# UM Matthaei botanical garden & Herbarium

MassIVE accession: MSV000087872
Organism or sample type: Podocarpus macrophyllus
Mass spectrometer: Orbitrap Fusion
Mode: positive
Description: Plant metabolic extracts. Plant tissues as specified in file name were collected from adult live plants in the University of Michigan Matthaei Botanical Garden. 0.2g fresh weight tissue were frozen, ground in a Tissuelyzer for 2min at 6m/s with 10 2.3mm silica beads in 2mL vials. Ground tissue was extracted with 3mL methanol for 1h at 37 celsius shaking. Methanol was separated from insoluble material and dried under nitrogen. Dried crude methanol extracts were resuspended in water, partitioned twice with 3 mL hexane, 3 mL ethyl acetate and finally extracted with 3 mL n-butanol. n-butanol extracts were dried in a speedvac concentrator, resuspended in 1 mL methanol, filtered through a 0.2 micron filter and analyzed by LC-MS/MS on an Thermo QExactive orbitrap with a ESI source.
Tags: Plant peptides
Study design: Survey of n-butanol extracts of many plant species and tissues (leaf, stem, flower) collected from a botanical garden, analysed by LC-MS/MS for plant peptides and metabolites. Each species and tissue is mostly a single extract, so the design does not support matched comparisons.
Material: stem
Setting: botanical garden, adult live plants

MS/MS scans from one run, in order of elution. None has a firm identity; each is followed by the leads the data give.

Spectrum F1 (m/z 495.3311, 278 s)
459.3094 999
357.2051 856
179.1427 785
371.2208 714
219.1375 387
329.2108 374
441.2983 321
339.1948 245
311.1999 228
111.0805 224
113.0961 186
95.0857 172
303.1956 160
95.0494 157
Tentatively CC(CC(O)C(C)(O)C1CCC2(O)C3=C(CCC12C)C1(C)CC(O)C(O)CC1C(=O)C3)C(C)(C)O (C28H46O7, [M+H]+).

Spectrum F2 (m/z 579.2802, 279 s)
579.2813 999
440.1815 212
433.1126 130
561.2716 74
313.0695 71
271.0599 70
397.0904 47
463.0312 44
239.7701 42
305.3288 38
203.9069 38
Ion formula probably C30H43O11+. A better scan would help confirm this.

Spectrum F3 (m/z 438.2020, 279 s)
438.2015 999 precursor
408.1909 835 C23H26N3O4+
364.2010 549 C22H26N3O2+
241.1330 112 C15H17N2O+
362.1859 20
407.1831 19
Ion formula probably C24H28N3O5+.

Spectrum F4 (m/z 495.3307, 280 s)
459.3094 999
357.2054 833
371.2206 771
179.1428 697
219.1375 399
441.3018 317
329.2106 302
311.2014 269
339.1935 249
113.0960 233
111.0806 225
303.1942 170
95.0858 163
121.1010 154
Tentatively CC(CC(O)C(C)(O)C1CCC2(O)C3=C(CCC12C)C1(C)CC(O)C(O)CC1C(=O)C3)C(C)(C)O (C28H46O7, [M+H]+).

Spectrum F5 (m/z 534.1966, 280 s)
206.0443 999 C10H8NO4+
149.0959 372 C10H13O+
516.1851 143
293.1372 116
311.1483 62 C16H23O6+
121.1012 44 C9H13+
309.9356 38
82.8679 35
Ion formula probably C26H32NO11+.

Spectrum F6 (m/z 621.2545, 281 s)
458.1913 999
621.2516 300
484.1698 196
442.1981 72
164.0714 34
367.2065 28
Ion formula probably C31H41O13+. This ion alone may not settle the call.

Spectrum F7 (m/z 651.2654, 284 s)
456.2116 999 C21H32N2O9+•
426.2014 725 C23H28N3O5+
651.2601 404 precursor
382.2113 188 C19H30N2O6+•
621.2537 63
452.1809 41 C24H26N3O6+
482.1907 27
440.0022 24
445.4619 20
Ion formula probably C33H39N4O10+. A better scan would help confirm this.

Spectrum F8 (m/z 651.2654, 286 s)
456.2120 999 C24H30N3O6+
426.2016 820 C23H28N3O5+
651.2583 377
382.2121 239 C22H28N3O3+
621.2555 106 C32H37N4O9+
482.1889 48
496.2668 37
128.9515 31
594.6234 30
353.2644 29
165.1100 28
359.3261 28
226.2302 27
82.0952 26
C33H39N4O10+; most likely C33H38N4O10 as [M+H]+. No structure assigned. A better scan would help confirm this.

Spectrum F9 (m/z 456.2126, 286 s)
456.2119 999 precursor
426.2013 890 C23H28N3O5+
382.2116 624 C22H28N3O3+
259.1435 67 C15H19N2O2+
The ion is C24H30N3O6+. A better scan would help confirm this.

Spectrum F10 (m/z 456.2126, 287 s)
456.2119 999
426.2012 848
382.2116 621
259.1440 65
Ion formula probably C24H30N3O6+. A better scan would help confirm this.

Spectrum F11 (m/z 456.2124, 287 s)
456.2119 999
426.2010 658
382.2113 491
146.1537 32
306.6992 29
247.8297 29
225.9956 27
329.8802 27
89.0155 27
The ion is C24H30N3O6+. A better scan would help confirm this.

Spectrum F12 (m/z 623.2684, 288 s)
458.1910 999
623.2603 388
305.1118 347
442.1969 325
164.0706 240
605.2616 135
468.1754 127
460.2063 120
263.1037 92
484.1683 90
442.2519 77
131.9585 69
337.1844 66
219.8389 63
Ion formula probably C32H39N4O9+. A better scan would help confirm this.

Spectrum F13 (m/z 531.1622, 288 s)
335.1037 999 C18H20ClO4+
531.1619 974 precursor
381.1087 438
307.1094 402 C17H20ClO3+
399.1194 280
271.1328 271 C17H19O3+
299.1286 150 C18H19O4+
353.1148 142 C18H22ClO5+
365.1154 104 C19H22ClO5+
243.1369 82
289.0988 64 C17H18ClO2+
383.1249 62 C19H24ClO6+
335.0631 54
229.1231 37
C24H32ClO11+; most likely C24H31ClO11 as [M+H]+. No structure assigned.
Ranked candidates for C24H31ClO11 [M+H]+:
- 0.28 CC(C)c1oc(=O)cc2c1C(OC1OCC(O)(CO)C1O)C1OC(=O)C3(C)C(O)C(O)C(Cl)C2(C)C13
- 0.72 none of these

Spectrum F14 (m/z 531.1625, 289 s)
335.1035 999
531.1617 862 precursor
307.1088 424 C17H20ClO3+
381.1088 384
399.1198 312 C19H24ClO7+
271.1322 291 C17H19O3+
299.1266 191 C12H24ClO6+
353.1143 156 C18H22ClO5+
243.1380 114 C16H19O2+
365.1143 106 C19H22ClO5+
383.1236 75
257.1172 59 C16H17O3+
289.0982 55
279.1132 48
C24H32ClO11+; most likely C24H31ClO11 as [M+H]+. No structure assigned.
Ranked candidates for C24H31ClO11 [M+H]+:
- 0.28 CC(C)c1oc(=O)cc2c1C(OC1OCC(O)(CO)C1O)C1OC(=O)C3(C)C(O)C(O)C(Cl)C2(C)C13
- 0.72 none of these

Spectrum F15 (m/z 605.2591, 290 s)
442.1964 999 C23H28N3O6+
605.2582 140 precursor
468.1758 111 C24H26N3O7+
396.1894 26
Ion formula probably C32H37N4O8+. This ion alone may not settle the call.

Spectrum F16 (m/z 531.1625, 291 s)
335.1037 999 C18H20ClO4+
531.1603 962 precursor
381.1086 349
399.1181 322
307.1091 321 C17H20ClO3+
271.1322 284 C17H19O3+
353.1154 145 C18H22ClO5+
365.1165 118 C19H22ClO5+
299.1256 116 C12H24ClO6+
243.1375 108 C16H19O2+
289.0970 60
291.1175 58 C23H15+
197.9030 56
193.0860 54 C11H13O3+
C24H32ClO11+; most likely C24H31ClO11 as [M+H]+. No structure assigned.
Ranked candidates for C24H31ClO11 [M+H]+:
- 0.28 CC(C)c1oc(=O)cc2c1C(OC1OCC(O)(CO)C1O)C1OC(=O)C3(C)C(O)C(O)C(Cl)C2(C)C13
- 0.72 none of these

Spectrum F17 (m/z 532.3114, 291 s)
307.2260 999
299.2000 733
289.2155 681 C19H29O2+
317.2105 619
271.2049 500 C19H27O+
335.2215 318 C20H31O4+
275.2010 279 C18H27O2+
287.1997 267
253.1951 264 C19H25+
180.0861 163 C6H14NO5+
229.1947 143 C17H25+
85.0291 137 C4H5O2+
281.1905 111 C20H25O+
171.1171 104 C13H15+
C26H46NO10+; most likely C26H42O10 as [M+NH4]+. No structure assigned.

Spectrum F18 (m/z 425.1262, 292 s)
121.0318 999 C4H9O2S+
326.1139 662
425.1282 450 precursor
343.1174 185 C19H19O6+
305.1010 172
275.0916 141 C15H15O5+
407.1147 80
325.1064 75 C19H17O5+
217.0857 66 C13H13O3+
344.1259 55
256.1088 49
61.0114 45 C2H5S+
255.1007 43
241.0866 43 C15H13O3+
Tentatively C[S+]([O-])CC(C)(O)C1OC(=O)C=C2C3(C)C4OC4CC4(C)C(=O)OC(C43)C3OC231 or a related isomer (C20H24O8S, [M+H]+). Class: Naphthopyrans.

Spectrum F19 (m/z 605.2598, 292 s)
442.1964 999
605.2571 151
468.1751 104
Ion formula probably C31H41O12+. This ion alone may not settle the call.

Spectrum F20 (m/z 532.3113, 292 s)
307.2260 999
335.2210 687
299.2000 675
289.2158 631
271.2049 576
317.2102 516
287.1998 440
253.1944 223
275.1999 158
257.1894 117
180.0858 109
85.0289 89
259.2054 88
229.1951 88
C26H46NO10+; most likely C26H42O10 as [M+NH4]+. No structure assigned.

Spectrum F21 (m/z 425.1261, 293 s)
121.0318 999 C4H9O2S+
326.1143 635 C19H18O5+•
425.1281 434 precursor
343.1168 135 C19H19O6+
305.1010 109
275.0914 94 C15H15O5+
344.1262 70
407.1146 63
325.1039 62
61.0112 58 C2H5S+
241.0861 54 C15H13O3+
217.0858 54 C13H13O3+
69.0342 34
64.9280 28
Tentatively C[S+]([O-])CC(C)(O)C1OC(=O)C=C2C3(C)C4OC4CC4(C)C(=O)OC(C43)C3OC231 or a related isomer (C20H24O8S, [M+H]+). Class: Naphthopyrans.

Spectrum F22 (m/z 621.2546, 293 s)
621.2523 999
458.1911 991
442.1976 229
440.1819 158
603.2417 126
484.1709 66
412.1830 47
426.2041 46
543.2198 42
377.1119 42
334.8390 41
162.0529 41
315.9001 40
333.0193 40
Formula candidates: C32H40ClF2N2O6+, score 0.78; C32H37N4O9+, score 0.21. If right, neutral C32H39ClF2N2O6, [M+H]+. Assuming C32H40ClF2N2O6+: main product ions: 603.2417 C32H38ClF2N2O5+, 484.1709 C24H29ClF2NO5+, 442.1976 C29H26F2NO+, 440.1819 C29H24F2NO+, 377.1119 C21H20ClF2O2+. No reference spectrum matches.

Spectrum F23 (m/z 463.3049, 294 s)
125.0960 999 C8H13O+
143.1064 928 C8H15O2+
303.1950 817 C19H27O3+
301.1777 269
427.2851 205 C27H39O4+
81.0704 168 C6H9+
99.0805 166 C6H11O+
283.1672 132
191.1062 102 C12H15O2+
107.0855 97 C8H11+
285.1844 83 C19H25O2+
445.3015 81
463.3074 80 precursor
267.1745 66
Tentatively Ecdysterone, CC(C)(O)CCC(O)C(C)(O)C1CCC2(O)C3=CC(=O)C4CC(O)C(O)CC4(C)C3CCC12C or a related isomer (C27H44O7, [M+H-H2O]+).
Ranked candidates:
- 0.07 shidasterone, CC1(C)CCC(C(C)(O)C2CCC3(O)C4=CC(=O)C5CC(O)C(O)CC5(C)C4CCC23C)O1 as [M+H]+
- 0.05 Ecdysterone, CC(C)(O)CCC(O)C(C)(O)C1CCC2(O)C3=CC(=O)C4CC(O)C(O)CC4(C)C3CCC12C as [M+H-H2O]+
- 0.03 CC(C)=CCC(O)C(C)(O)C1CCC2(O)C3=CC(=O)C4CC(O)C(O)CC4(C)C3CCC12C as [M+H]+
- 0.85 none of these

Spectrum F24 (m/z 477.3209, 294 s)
301.1790 999
459.3107 337 C28H43O5+
113.0962 263 C7H13O+
249.1481 261 C15H21O3+
329.2106 253 C21H29O3+
441.3007 248 C28H41O4+
95.0860 142 C7H11+
211.1693 122 C13H23O2+
157.1225 108 C9H17O2+
414.1920 93
423.2893 92 C28H39O3+
141.1280 81 C9H17O+
283.1684 79
179.1428 77 C12H19O+
The ion is C28H45O6+.

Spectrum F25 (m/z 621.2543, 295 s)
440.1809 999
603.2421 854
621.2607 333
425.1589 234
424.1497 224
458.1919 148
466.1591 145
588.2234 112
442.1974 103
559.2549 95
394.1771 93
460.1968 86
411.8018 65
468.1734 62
Formula candidates: C32H40ClF2N2O6+, score 0.50. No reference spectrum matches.

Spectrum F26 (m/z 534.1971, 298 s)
206.0445 999 C10H8NO4+
121.1012 185 C9H13+
149.0959 130 C10H13O+
93.0702 83 C7H9+
516.1869 50 C26H30NO10+
293.1384 47 C16H21O5+
107.0857 33
311.1487 28
Ion formula probably C26H32NO11+.

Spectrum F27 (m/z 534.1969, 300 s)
206.0443 999 C10H8NO4+
121.1012 195 C9H13+
149.0960 171 C10H13O+
93.0703 86 C7H9+
293.1378 67 C16H21O5+
109.0287 42 C6H5O2+
107.0859 41 C8H11+
516.1812 41
311.1471 24
129.0103 21
Ion formula probably C26H32NO11+.

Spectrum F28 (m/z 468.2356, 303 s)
184.0730 999 C5H15NO4P+
104.1071 763 C5H14NO+
468.2367 327 precursor
450.2229 101
86.0966 37
164.9448 34
106.8553 33
79.9363 33
57.0773 28
Tentatively the lipid LPC 12:2;O2 (C20H38NO9P, [M+H]+).

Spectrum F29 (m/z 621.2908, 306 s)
621.2887 999 precursor
591.2801 717 C31H43O11+
452.1806 260
482.1895 87
424.1480 42
408.1884 32
82.9021 24
305.1119 21
460.0258 21
350.2976 20
56.9649 19
98.9195 17
C32H45O12+; most likely C32H44O12 as [M+H]+. No structure assigned. A better scan would help confirm this.
Ranked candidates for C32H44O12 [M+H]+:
- 0.07 Lanceotoxin A, CC(=O)OC12CCC3C(CCC4(C)C(c5ccc(=O)oc5)CCC34O)C1(C=O)CCC(OC(=O)C(O)C(O)C(O)C(C)O)C2
- 0.04 CC(=O)OC1C(O)C(CO)OC(OC2CCC3(C=O)C4CCC5(C)C(c6ccc(=O)oc6)CCC5(O)C4CCC3(O)C2)C1O (in silico)
- 0.89 none of these
